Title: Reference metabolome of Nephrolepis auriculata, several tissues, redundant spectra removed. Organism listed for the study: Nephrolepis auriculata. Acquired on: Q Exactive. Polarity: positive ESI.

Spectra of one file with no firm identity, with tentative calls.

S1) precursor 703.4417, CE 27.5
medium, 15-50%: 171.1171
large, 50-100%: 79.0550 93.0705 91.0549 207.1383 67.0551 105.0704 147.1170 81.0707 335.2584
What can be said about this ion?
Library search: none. No confident formula. Low-mass fragments fit 171.1171 C13H15+, 147.1170 C11H15+, 105.0704 C8H9+, 93.0705 C7H9+, 91.0549 C7H7+.

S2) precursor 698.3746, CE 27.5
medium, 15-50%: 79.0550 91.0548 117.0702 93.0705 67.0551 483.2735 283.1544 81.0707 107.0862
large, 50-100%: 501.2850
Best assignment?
Tentative composition C35H56NO13+.
Fragment ions: 67.0551 = C5H7+; 79.0550 = C6H7+; 81.0707 = C6H9+; 91.0548 = C7H7+; 93.0705 = C7H9+; 107.0862 = C8H11+; 117.0702 = C9H9+; 283.1544 = C15H23O5+; 501.2850 = C29H41O7+

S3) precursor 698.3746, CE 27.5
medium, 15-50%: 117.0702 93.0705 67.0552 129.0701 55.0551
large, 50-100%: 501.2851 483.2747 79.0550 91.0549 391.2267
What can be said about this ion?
Tentative composition C35H56NO13+.
Fragment ions: 55.0551 = C4H7+; 67.0552 = C5H7+; 79.0550 = C6H7+; 91.0549 = C7H7+; 93.0705 = C7H9+; 117.0702 = C9H9+; 129.0701 = C10H9+; 501.2851 = C29H41O7+

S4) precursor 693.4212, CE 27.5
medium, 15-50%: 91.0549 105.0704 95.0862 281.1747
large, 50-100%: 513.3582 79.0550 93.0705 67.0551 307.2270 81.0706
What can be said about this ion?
Tentative composition C38H61O11+.
Fragment ions: 67.0551 = C5H7+; 79.0550 = C6H7+; 81.0706 = C6H9+; 91.0549 = C7H7+; 93.0705 = C7H9+; 95.0862 = C7H11+; 105.0704 = C8H9+; 281.1747 = C16H25O4+; 307.2270 = C19H31O3+; 513.3582 = C32H49O5+

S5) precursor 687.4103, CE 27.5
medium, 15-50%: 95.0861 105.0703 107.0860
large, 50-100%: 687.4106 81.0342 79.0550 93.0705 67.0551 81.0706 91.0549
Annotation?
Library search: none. No confident formula. Low-mass fragments fit 107.0860 C8H11+, 105.0703 C8H9+, 95.0861 C7H11+, 93.0705 C7H9+, 91.0549 C7H7+, 81.0706 C6H9+, 81.0342 C5H5O+.

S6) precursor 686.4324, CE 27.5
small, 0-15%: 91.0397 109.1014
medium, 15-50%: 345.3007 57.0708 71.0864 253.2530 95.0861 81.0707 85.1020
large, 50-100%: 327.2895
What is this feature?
Tentative composition C32H64NO14+.
Fragment ions: 57.0708 = C4H9+; 71.0864 = C5H11+; 81.0707 = C6H9+; 85.1020 = C6H13+; 91.0397 = C3H7O3+; 95.0861 = C7H11+; 109.1014 = C8H13+; 253.2530 = C17H33O+; 327.2895 = C20H39O3+; 345.3007 = C20H41O4+

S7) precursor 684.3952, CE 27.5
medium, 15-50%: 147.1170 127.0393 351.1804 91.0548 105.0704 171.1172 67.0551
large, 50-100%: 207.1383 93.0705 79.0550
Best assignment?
Ion C35H58NO12+, likely [M+NH4]+ of C35H54O12; structure open.
Fragment ions: 67.0551 = C5H7+; 79.0550 = C6H7+; 91.0548 = C7H7+; 93.0705 = C7H9+; 105.0704 = C8H9+; 127.0393 = C6H7O3+; 147.1170 = C11H15+; 171.1172 = C13H15+; 207.1383 = C13H19O2+; 351.1804 = C19H27O6+

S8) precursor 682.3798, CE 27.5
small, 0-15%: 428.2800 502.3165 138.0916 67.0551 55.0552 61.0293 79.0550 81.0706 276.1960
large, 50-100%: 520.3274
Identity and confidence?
Tentative composition C35H56NO12+.
Fragment ions: 55.0552 = C4H7+; 61.0293 = C2H5O2+; 67.0551 = C5H7+; 79.0550 = C6H7+; 81.0706 = C6H9+; 138.0916 = C8H12NO+; 276.1960 = C17H26NO2+; 428.2800 = C26H38NO4+; 502.3165 = C29H44NO6+; 520.3274 = C29H46NO7+

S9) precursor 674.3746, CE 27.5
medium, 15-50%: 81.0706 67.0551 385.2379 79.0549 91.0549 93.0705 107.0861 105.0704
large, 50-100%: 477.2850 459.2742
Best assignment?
Ion C33H56NO13+, likely [M+NH4]+ of C33H52O13; structure open.
Fragment ions: 67.0551 = C5H7+; 79.0549 = C6H7+; 81.0706 = C6H9+; 91.0549 = C7H7+; 93.0705 = C7H9+; 105.0704 = C8H9+; 107.0861 = C8H11+; 477.2850 = C27H41O7+

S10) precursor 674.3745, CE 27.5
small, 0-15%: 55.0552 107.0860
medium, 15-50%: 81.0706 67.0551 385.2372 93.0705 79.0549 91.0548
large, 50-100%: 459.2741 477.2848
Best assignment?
Ion C33H56NO13+, likely [M+NH4]+ of C33H52O13; structure open.
Fragment ions: 55.0552 = C4H7+; 67.0551 = C5H7+; 79.0549 = C6H7+; 81.0706 = C6H9+; 91.0548 = C7H7+; 93.0705 = C7H9+; 107.0860 = C8H11+; 477.2848 = C27H41O7+

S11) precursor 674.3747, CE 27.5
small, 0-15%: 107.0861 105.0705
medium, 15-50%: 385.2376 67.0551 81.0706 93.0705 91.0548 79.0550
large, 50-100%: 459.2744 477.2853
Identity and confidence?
Ion C33H56NO13+, likely [M+NH4]+ of C33H52O13; structure open.
Fragment ions: 67.0551 = C5H7+; 79.0550 = C6H7+; 81.0706 = C6H9+; 91.0548 = C7H7+; 93.0705 = C7H9+; 105.0705 = C8H9+; 107.0861 = C8H11+; 477.2853 = C27H41O7+

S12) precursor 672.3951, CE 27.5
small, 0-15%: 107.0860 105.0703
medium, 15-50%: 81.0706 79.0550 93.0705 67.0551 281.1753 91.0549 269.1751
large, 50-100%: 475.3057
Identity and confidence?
Ion C34H58NO12+, likely [M+NH4]+ of C34H54O12; structure open.
Fragment ions: 67.0551 = C5H7+; 79.0550 = C6H7+; 81.0706 = C6H9+; 91.0549 = C7H7+; 93.0705 = C7H9+; 105.0703 = C8H9+; 107.0860 = C8H11+; 269.1751 = C15H25O4+; 281.1753 = C16H25O4+; 475.3057 = C28H43O6+

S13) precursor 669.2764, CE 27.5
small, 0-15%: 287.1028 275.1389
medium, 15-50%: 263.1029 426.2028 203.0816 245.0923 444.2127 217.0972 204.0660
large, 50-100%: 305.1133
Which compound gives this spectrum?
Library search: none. No confident formula.

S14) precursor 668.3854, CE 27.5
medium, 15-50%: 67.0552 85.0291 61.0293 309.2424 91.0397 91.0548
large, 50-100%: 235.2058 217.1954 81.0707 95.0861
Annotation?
Tentative composition C31H58NO14+.
Fragment ions: 61.0293 = C2H5O2+; 67.0552 = C5H7+; 81.0707 = C6H9+; 85.0291 = C4H5O2+; 91.0397 = C3H7O3+; 91.0548 = C7H7+; 95.0861 = C7H11+; 217.1954 = C16H25+; 235.2058 = C16H27O+

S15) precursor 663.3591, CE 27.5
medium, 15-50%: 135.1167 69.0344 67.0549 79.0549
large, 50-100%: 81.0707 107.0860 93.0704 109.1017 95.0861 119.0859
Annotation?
Tentative composition C32H55O14+.
Fragment ions: 67.0549 = C5H7+; 69.0344 = C4H5O+; 79.0549 = C6H7+; 81.0707 = C6H9+; 93.0704 = C7H9+; 95.0861 = C7H11+; 107.0860 = C8H11+; 109.1017 = C8H13+; 119.0859 = C9H11+; 135.1167 = C10H15+

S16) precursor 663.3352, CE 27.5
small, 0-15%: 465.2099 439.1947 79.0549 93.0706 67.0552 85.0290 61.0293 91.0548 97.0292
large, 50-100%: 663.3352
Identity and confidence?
Ion C33H52NaO12+, likely [M+Na]+ of C33H52O12; structure open.
Fragment ions: 61.0293 = C2H5O2+; 67.0552 = C5H7+; 79.0549 = C6H7+; 85.0290 = C4H5O2+; 91.0548 = C7H7+; 93.0706 = C7H9+; 97.0292 = C5H5O2+; 439.1947 = C20H32NaO9+; 465.2099 = C22H34NaO9+; 663.3352 = C33H52NaO12+ precursor

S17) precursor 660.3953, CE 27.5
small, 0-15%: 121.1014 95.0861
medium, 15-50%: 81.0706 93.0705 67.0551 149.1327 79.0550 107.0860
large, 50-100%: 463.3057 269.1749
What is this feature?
Ion C33H58NO12+, likely [M+NH4]+ of C33H54O12; structure open.
Fragment ions: 67.0551 = C5H7+; 79.0550 = C6H7+; 81.0706 = C6H9+; 93.0705 = C7H9+; 95.0861 = C7H11+; 107.0860 = C8H11+; 121.1014 = C9H13+; 149.1327 = C11H17+; 269.1749 = C15H25O4+; 463.3057 = C27H43O6+

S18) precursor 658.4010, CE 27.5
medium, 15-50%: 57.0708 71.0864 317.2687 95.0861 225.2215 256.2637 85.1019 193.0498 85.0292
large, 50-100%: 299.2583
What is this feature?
Tentative composition C30H60NO14+.
Fragment ions: 57.0708 = C4H9+; 71.0864 = C5H11+; 85.0292 = C4H5O2+; 85.1019 = C6H13+; 95.0861 = C7H11+; 193.0498 = C10H9O4+; 225.2215 = C15H29O+; 256.2637 = C16H34NO+; 299.2583 = C18H35O3+; 317.2687 = C18H37O4+

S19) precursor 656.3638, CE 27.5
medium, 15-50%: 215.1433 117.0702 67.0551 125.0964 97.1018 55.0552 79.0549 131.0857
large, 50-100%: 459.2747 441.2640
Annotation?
Ion C33H54NO12+, likely [M+NH4]+ of C33H50O12; structure open.
Fragment ions: 55.0552 = C4H7+; 67.0551 = C5H7+; 79.0549 = C6H7+; 97.1018 = C7H13+; 117.0702 = C9H9+; 125.0964 = C8H13O+; 131.0857 = C10H11+; 215.1433 = C15H19O+; 459.2747 = C27H39O6+

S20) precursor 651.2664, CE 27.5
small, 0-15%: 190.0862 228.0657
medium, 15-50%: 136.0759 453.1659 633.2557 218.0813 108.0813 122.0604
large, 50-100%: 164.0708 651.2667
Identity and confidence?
Tentative composition C33H39N4O10+.
Fragment ions: 108.0813 = C7H10N+; 122.0604 = C7H8NO+; 136.0759 = C8H10NO+; 164.0708 = C9H10NO2+; 190.0862 = C11H12NO2+; 218.0813 = C12H12NO3+; 228.0657 = C13H10NO3+; 453.1659 = C24H25N2O7+; 633.2557 = C33H37N4O9+ loss of H2O; 651.2667 = C33H39N4O10+ precursor

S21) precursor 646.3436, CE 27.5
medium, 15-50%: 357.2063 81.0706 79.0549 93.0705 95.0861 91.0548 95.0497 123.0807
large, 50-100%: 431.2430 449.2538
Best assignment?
Ion C31H52NO13+, likely [M+NH4]+ of C31H48O13; structure open.
Fragment ions: 79.0549 = C6H7+; 81.0706 = C6H9+; 91.0548 = C7H7+; 93.0705 = C7H9+; 95.0497 = C6H7O+; 95.0861 = C7H11+; 123.0807 = C8H11O+; 449.2538 = C25H37O7+

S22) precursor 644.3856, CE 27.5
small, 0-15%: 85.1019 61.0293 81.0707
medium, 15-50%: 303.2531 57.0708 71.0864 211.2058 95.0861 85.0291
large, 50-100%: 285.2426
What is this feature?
Tentative composition C29H58NO14+.
Fragment ions: 57.0708 = C4H9+; 61.0293 = C2H5O2+; 71.0864 = C5H11+; 81.0707 = C6H9+; 85.0291 = C4H5O2+; 85.1019 = C6H13+; 95.0861 = C7H11+; 211.2058 = C14H27O+; 285.2426 = C17H33O3+; 303.2531 = C17H35O4+

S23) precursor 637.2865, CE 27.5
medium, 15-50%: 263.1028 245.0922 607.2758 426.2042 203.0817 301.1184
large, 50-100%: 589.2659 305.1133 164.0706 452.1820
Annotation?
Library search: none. No confident formula.

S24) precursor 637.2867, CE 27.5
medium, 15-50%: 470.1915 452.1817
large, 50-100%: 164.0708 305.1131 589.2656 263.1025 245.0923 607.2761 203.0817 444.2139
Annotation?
Ion C33H41N4O9+, likely [M+H]+ of C33H40N4O9; structure open.
Fragment ions: 164.0708 = C9H10NO2+; 203.0817 = C11H11N2O2+; 245.0923 = C13H13N2O3+; 263.1025 = C13H15N2O4+; 444.2139 = C23H30N3O6+; 452.1817 = C24H26N3O6+

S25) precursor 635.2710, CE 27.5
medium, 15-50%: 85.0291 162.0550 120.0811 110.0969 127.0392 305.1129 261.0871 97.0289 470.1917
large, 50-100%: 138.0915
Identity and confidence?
Tentative composition C33H39N4O9+. This spectrum alone may not be enough to confirm it.
Fragment ions: 85.0291 = C4H5O2+; 97.0289 = C5H5O2+; 110.0969 = C7H12N+; 120.0811 = C8H10N+; 127.0392 = C6H7O3+; 138.0915 = C8H12NO+; 162.0550 = C9H8NO2+; 261.0871 = C13H13N2O4+

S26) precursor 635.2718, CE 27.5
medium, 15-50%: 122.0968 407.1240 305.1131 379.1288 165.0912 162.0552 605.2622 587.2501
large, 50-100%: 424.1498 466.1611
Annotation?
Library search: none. No confident formula. Precursor loses CH2O to 605.2622. Low-mass fragments fit 122.0968 C8H12N+.

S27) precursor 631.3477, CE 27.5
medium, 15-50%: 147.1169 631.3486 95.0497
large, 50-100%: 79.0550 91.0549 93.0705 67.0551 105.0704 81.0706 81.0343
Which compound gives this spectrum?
Tentative composition C35H51O10+.
Fragment ions: 67.0551 = C5H7+; 79.0550 = C6H7+; 81.0343 = C5H5O+; 81.0706 = C6H9+; 91.0549 = C7H7+; 93.0705 = C7H9+; 95.0497 = C6H7O+; 105.0704 = C8H9+; 147.1169 = C11H15+; 631.3486 = C35H51O10+ precursor

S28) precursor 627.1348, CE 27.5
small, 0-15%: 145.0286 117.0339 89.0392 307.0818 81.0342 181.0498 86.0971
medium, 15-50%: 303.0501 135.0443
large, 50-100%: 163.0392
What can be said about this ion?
[M+H]+ of C30H26O15; a weak lead is O=C(C=Cc1ccc(O)c(O)c1)OCC1OC(Oc2ccc(-c3oc4cc(O)cc(O)c4c(=O)c3O)cc2O)C(O)C(O)C1O or something close to it. Class: Flavonoids.
Fragment ions: 89.0392 = C7H5+; 117.0339 = C8H5O+; 135.0443 = C8H7O2+; 145.0286 = C9H5O2+; 163.0392 = C9H7O3+; 303.0501 = C15H11O7+; 307.0818 = C15H15O7+

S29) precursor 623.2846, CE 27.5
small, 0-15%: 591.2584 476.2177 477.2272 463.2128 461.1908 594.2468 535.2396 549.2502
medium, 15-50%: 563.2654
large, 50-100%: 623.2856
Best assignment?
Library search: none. No confident formula. Precursor loses C2H4O2 to 563.2654, C6H10O4 to 477.2272.

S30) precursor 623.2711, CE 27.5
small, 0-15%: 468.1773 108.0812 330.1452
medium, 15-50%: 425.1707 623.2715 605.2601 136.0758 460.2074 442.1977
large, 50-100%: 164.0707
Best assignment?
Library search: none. No confident formula. Low-mass fragments fit 136.0758 C8H10NO+, 108.0812 C7H10N+.
